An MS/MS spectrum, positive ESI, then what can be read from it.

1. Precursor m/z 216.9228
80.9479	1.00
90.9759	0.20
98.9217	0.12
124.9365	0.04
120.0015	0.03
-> Probably not a sample metabolite as such: salt cluster ion, C2O2ClF3Na3+. RT 67 s.

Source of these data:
Species: Pseudomonas aeruginosa
Mass spectrometer: timsTOF Pro
Medium: LB medium
Strain: isolate ESP046
Method: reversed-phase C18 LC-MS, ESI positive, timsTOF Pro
Material: bacterial cell pellet
Extract: methanol
Time: grown to OD600 about 2
Dataset: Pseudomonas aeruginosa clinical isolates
